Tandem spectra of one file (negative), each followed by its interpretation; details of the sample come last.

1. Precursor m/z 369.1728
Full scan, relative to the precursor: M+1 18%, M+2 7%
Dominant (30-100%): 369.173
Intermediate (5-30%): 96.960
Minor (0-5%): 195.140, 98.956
Likely epiandrosterone sulfate, CC12CCC3C(CCC4CC(OS(=O)(=O)O)CCC43C)C1CCC2=O (C19H30O5S, [M-H]-). Likely class: Steroids and steroid derivatives. A better scan would help confirm this. Eluted at 443 s. CE 15.
Peaks: 96.960 = HO4S- hydrogen sulfate | 195.140 = C12H19O2- | 369.173 = C19H29O5S- precursor
Possible structures for C19H30O5S [M-H]- (probability): epiandrosterone sulfate, CC12CCC3C(CCC4CC(OS(=O)(=O)O)CCC43C)C1CCC2=O: 73% | 4-androsten-3beta,17beta-diol 17-sulfate, CC12CCC(O)C=C1CCC1C2CCC2(C)C(OS(=O)(=O)O)CCC12: 4% | not listed: 23%

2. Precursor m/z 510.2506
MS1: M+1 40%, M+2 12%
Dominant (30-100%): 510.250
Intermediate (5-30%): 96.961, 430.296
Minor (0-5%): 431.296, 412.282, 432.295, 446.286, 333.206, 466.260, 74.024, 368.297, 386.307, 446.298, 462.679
Ion formula probably C26H40NO7S-. Eluted at 444 s. CE 15.
Peaks: 74.024 = C2H4NO2- | 96.961 = HO4S- | 333.206 = C20H29O4- | 368.297 = C25H38NO- | 386.307 = C25H40NO2- | 430.296 = C26H40NO4- (loss of SO3) | 466.260 = C25H40NO5S- (loss of CO2) | 510.250 = C26H40NO7S- precursor
Possible structures for C26H41NO7S [M-H]- (probability): CC(CCC(=O)NCC(=O)O)C1CCC2C3CC=C4CC(OS(=O)(=O)O)CCC4(C)C3CCC12C: 34% | not listed: 66%

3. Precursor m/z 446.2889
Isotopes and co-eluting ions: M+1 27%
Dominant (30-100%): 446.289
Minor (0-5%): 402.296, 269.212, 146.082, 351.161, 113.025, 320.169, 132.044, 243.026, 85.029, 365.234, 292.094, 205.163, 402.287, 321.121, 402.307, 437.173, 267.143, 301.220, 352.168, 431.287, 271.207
The ion is C26H40NO5-. A better scan would help confirm this. Eluted at 444 s. CE 15.

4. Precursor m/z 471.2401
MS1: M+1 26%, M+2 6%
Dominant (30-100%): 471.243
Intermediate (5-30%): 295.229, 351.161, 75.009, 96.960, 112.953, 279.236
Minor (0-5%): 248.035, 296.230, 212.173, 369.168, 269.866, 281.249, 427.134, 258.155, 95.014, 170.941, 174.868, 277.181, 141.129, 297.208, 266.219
Ion C24H39O7S-, likely [M-H]- of C24H40O7S; structure open. Likely class: Steroids and steroid derivatives. A better scan would help confirm this. Eluted at 445 s. CE 15.
Peaks: 75.009 = C2H3O3- | 95.014 = C5H3O2- | 96.960 = HO4S- | 141.129 = C9H17O- | 277.181 = C17H25O3- | 281.249 = C18H33O2- | 295.229 = C18H31O3- | 297.208 = C17H29O4- | 351.161 = C19H27O4S- | 471.243 = C24H39O7S- precursor
Possible structures for C24H40O7S [M-H]- (probability): Ursodeoxycholic acid 3-sulfate, CC(CCC(=O)O)C1CCC2C3C(O)CC4CC(OS(=O)(=O)O)CCC4(C)C3CCC12C: 4% | 3-Ketopetromyzonol sulfate, CC(CCCOS(=O)(=O)O)C1CCC2C3C(O)CC4CC(=O)CCC4(C)C3CC(O)C12C: 3% | deoxycholic acid 12-sulfate, CC(CCC(=O)O)C1CCC2C3CCC4CC(O)CCC4(C)C3CC(OS(=O)(=O)O)C12C: 3% | Chenodeoxycholic acid sulfate, CC(CCC(=O)O)C1CCC2C3C(OS(=O)(=O)O)CC4CC(O)CCC4(C)C3CCC12C: 3% | not listed: 87%

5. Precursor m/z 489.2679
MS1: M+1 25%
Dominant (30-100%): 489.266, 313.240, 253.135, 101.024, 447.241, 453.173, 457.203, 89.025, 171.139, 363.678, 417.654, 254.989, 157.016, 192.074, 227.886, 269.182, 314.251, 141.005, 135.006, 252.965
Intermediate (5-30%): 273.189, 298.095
Not annotated. Eluted at 445 s. CE 15.

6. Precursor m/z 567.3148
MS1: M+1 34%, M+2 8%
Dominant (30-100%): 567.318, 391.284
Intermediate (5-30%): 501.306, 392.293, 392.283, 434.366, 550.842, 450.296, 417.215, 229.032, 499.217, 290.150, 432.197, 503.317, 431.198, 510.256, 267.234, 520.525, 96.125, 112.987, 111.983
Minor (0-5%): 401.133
Ion formula probably C30H47O10-. A better scan would help confirm this. Eluted at 450 s. CE 15.

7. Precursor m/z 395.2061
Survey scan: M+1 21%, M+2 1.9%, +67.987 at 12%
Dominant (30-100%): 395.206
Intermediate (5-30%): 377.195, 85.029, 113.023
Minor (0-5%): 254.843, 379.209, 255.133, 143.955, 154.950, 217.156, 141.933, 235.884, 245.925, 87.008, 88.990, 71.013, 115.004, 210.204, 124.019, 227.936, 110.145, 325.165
Ion formula probably C21H31O7-. Eluted at 451 s. CE 15.

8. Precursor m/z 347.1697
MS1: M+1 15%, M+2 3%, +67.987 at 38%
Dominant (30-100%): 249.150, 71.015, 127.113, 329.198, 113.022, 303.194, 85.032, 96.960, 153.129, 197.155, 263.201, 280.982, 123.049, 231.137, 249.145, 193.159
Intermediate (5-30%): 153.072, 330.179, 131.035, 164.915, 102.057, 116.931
Unknown. Eluted at 453 s. CE 15.

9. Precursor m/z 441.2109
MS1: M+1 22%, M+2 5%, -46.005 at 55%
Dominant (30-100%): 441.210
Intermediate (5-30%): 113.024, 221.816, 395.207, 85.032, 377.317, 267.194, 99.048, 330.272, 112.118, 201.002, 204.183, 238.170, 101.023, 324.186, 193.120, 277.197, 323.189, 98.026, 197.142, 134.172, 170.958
Ion formula probably C22H33O9-. Another ion of the same compound would help confirm this. Eluted at 455 s. CE 15.

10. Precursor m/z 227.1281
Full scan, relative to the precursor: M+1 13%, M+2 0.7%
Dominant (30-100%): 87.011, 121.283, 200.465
The ion is C12H19O4-. A better scan would help confirm this. Some main peaks are unassigned, so the spectrum may be mixed. Eluted at 456 s. CE 15.

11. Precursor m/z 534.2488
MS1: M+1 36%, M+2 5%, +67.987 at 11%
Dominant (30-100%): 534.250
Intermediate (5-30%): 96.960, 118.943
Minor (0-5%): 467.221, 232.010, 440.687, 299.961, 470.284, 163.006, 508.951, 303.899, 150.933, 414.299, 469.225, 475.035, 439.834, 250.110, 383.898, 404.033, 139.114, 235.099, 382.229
Ion formula probably C26H41NNaO7S-. Another ion of the same compound would help confirm this. Eluted at 461 s. CE 15.

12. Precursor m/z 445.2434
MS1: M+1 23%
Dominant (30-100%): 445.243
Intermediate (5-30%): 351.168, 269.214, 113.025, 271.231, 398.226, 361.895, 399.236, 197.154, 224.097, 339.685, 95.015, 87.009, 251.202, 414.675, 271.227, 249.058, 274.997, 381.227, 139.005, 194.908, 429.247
Ion formula probably C22H37O9-. Eluted at 464 s. CE 15.

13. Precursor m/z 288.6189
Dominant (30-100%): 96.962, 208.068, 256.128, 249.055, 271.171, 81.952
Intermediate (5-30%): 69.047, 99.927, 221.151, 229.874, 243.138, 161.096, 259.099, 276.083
Likely multiply charged ion. Another ion of the same compound would help confirm this. Eluted at 465 s. CE 15.

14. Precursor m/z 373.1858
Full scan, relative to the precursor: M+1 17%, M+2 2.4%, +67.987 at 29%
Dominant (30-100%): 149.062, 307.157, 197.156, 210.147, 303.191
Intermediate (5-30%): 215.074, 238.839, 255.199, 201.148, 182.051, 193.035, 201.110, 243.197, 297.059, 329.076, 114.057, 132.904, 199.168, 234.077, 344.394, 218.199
Ion formula probably C18H29O8-. A better scan would help confirm this. Eluted at 465 s. CE 15.

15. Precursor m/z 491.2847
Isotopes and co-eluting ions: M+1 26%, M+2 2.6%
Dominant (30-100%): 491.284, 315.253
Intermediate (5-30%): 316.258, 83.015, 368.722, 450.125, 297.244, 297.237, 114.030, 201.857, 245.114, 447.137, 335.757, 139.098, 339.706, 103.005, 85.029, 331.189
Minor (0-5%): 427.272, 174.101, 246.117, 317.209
Precursor loses C6H8O6 to 315.253. Eluted at 467 s. CE 15.

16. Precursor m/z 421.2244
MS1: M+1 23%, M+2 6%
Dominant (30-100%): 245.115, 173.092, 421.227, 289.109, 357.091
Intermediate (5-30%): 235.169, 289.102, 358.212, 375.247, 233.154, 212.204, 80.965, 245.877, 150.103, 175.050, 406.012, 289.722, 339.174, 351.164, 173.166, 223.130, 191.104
Ion formula probably C20H37O7S-. A better scan would help confirm this. Some main peaks are unassigned, so the spectrum may be mixed. Eluted at 469 s. CE 15.

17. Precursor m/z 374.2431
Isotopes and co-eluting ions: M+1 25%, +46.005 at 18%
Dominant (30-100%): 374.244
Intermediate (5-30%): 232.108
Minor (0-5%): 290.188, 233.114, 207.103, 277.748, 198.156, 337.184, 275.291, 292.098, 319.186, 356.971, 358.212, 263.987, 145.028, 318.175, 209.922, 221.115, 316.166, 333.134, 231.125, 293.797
Ion formula probably C21H32N3O3-. A better scan would help confirm this. Eluted at 471 s. CE 15.

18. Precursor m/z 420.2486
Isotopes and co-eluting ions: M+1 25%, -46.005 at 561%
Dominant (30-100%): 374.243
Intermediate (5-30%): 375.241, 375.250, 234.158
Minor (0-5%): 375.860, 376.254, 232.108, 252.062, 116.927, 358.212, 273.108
Ion formula probably C22H34N3O5-. Another ion of the same compound would help confirm this. Eluted at 472 s. CE 15.
Peaks: 232.108 = C12H14N3O2- | 252.062 = C10H10N3O5- | 374.243 = C21H32N3O3- (loss of CH2O2)

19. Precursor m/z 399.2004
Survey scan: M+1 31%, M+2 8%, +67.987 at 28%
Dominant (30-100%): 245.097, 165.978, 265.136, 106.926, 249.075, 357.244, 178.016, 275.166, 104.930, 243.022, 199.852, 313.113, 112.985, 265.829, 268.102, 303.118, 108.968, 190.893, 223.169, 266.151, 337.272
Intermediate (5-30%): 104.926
Ion formula probably C20H31O8-. A better scan would help confirm this. Some main peaks are unassigned, so the spectrum may be mixed. Eluted at 474 s. CE 15.

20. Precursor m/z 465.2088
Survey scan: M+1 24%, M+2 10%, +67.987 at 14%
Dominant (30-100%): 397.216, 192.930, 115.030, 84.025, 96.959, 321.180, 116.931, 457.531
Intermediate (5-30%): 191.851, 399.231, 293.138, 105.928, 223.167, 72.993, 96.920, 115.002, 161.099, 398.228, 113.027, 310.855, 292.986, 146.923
Ion formula probably C22H34NaO9-. Another ion of the same compound would help confirm this. Some main peaks are unassigned, so the spectrum may be mixed. Eluted at 481 s. CE 15.

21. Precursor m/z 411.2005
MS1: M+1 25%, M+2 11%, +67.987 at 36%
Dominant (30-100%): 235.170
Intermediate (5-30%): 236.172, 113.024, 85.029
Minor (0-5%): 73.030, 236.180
Ion formula probably C21H31O8-. A better scan would help confirm this. Eluted at 482 s. CE 15.
Peaks: 85.029 = C4H5O2- | 113.024 = C5H5O3- | 235.170 = C15H23O2-

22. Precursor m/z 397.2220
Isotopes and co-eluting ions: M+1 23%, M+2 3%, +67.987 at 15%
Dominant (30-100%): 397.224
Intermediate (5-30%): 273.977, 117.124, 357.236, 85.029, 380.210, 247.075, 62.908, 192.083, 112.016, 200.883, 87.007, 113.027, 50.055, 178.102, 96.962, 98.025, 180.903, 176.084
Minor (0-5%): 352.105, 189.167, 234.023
Ion formula probably C21H33O7-. Eluted at 483 s. CE 15.

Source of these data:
Acquired on: Waters SYNAPT G2-S
